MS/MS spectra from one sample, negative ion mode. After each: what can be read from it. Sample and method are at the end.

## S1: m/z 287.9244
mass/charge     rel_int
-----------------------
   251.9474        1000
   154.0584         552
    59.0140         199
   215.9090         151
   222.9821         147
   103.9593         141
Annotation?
Mass differences fit HCl to 251.9474. RT = 373 s CE 77.

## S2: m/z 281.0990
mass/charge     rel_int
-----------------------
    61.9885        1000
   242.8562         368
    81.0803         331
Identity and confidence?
Best ion formula, uncertain: C9H17N2O8-. The spectrum may be mixed. RT = 373 s CE 77.

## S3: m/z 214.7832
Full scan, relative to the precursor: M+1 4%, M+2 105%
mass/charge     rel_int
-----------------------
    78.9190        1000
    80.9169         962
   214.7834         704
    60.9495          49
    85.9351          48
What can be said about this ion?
Reads as inorganic or metal-containing ion. RT = 374 s CE 77.

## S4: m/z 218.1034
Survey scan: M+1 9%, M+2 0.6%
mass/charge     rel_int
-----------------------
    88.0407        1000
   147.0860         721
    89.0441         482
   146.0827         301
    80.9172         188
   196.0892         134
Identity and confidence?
Ion C9H16NO5-, likely [M-H]- of C9H17NO5; structure open. RT = 376 s CE 77.

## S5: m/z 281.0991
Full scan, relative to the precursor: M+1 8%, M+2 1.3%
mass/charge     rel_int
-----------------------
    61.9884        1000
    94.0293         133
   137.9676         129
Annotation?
Best ion formula, uncertain: C9H17N2O8-. Likely class: Carboxylic acids and derivatives. RT = 376 s CE 77.
Fragment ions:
  137.9676 CNO7- loss of C8H17NO
  94.0293 C5H4NO- loss of C4H13NO7

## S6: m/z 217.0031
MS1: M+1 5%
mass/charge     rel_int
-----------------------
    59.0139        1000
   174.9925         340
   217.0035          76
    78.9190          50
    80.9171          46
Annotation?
Mass differences fit C2H2O to 174.9925. RT = 376 s CE 77.

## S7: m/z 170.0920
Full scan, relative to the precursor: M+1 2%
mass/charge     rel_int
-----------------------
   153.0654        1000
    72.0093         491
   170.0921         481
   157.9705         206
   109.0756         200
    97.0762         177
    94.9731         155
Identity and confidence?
Mass differences fit NH3 to 153.0654. RT = 379 s CE 77.

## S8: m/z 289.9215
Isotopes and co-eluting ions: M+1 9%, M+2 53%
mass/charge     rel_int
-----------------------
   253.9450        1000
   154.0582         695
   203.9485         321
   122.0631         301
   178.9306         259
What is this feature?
Reads as inorganic or metal-containing ion. This scan alone may not settle the call. RT = 381 s CE 77.

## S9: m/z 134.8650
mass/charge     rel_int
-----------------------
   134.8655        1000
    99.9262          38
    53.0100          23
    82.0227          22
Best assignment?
Reads as inorganic or metal-containing ion. This scan alone may not settle the call. RT = 383 s CE 77.

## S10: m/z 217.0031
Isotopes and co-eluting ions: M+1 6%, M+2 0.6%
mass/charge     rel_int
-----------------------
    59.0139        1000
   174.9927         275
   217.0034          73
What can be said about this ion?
Mass differences fit C2H2O to 174.9927. Ranked ion formulas (unconfirmed): C4H11O6P2- (score 0.21, explains 76%). RT = 384 s CE 77.

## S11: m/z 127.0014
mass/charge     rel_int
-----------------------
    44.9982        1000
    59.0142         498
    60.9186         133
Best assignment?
Reads as salt cluster ion (C3H4O4Na-). This scan alone may not settle the call. RT = 386 s CE 77.

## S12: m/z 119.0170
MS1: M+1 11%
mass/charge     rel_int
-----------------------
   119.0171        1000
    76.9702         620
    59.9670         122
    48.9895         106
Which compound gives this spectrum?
Best ion formula, uncertain: C4H7O2S-. RT = 386 s CE 77.
Possible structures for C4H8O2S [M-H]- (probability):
  3-(Methylthio)propionic acid, CSCCC(=O)O (0.11)
  something else (0.89)
Fragment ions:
  119.0171 C4H7O2S- precursor
  76.9702 CHO2S- loss of C3H6

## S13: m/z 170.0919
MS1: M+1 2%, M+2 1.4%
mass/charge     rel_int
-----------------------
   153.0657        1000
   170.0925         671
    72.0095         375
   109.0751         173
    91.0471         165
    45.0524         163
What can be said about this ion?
Mass differences fit NH3 to 153.0657. RT = 387 s CE 77.

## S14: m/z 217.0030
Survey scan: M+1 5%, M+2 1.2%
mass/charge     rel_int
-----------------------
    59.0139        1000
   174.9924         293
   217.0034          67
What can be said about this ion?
Mass differences fit C2H2O to 174.9924. Ranked ion formulas (unconfirmed): C4H11O6P2- (score 0.10, explains 50%). RT = 387 s CE 77.

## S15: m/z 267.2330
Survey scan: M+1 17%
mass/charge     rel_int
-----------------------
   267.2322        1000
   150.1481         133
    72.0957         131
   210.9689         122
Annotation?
Best ion formula, uncertain: C17H31O2-. RT = 389 s CE 77.

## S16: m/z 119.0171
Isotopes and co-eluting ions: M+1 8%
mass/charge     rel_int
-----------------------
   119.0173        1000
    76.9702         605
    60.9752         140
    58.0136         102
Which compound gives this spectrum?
Composition C4H7O2S-; not identified further. This scan alone may not settle the call. RT = 389 s CE 77.
Fragment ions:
  119.0173 C4H7O2S- precursor
  76.9702 CHO2S- loss of C3H6
  60.9752 CHOS- loss of C3H6O

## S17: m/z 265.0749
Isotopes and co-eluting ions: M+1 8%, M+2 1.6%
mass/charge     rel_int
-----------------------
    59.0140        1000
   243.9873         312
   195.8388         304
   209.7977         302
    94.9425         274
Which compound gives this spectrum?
Best ion formula, uncertain: C10H17O6S-. This scan alone may not settle the call. Some main peaks are unassigned, so the spectrum may be mixed. RT = 391 s CE 77.

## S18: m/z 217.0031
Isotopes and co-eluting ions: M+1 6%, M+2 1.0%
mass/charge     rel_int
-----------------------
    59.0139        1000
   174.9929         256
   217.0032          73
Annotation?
Mass differences fit C2H2O to 174.9929. Ranked ion formulas (unconfirmed): C4H11O6P2- (score 0.26, explains 85%). RT = 391 s CE 77.

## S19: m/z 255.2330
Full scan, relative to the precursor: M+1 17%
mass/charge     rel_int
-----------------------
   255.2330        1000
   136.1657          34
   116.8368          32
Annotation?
Composition C16H31O2-; not identified further. This scan alone may not settle the call. RT = 391 s CE 77.

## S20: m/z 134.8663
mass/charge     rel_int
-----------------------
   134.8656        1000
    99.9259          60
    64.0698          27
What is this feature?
Reads as inorganic or metal-containing ion. This scan alone may not settle the call. The spectrum may be mixed. RT = 391 s CE 77.

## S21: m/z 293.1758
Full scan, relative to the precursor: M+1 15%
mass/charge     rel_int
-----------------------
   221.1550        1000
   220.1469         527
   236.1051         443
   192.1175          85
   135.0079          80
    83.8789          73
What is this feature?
Ranked ion formulas (unconfirmed): C17H25O4- (score 0.88, explains 74%). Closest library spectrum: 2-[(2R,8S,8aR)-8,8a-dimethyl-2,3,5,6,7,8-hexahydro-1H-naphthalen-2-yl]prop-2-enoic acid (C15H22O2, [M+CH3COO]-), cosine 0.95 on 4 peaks; too weak to name it. RT = 392 s CE 77.

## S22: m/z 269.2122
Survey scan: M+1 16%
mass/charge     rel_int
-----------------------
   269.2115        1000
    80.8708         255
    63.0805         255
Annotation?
Best ion formula, uncertain: C16H29O3-. This scan alone may not settle the call. RT = 393 s CE 77.

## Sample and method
Species: Escherichia coli
Instrument: Thermo Orbitrap Exploris 240
Treatment: untreated growth control
Time: 2 h
Material: bacterial cell pellet
Strain: clinical isolate
Sample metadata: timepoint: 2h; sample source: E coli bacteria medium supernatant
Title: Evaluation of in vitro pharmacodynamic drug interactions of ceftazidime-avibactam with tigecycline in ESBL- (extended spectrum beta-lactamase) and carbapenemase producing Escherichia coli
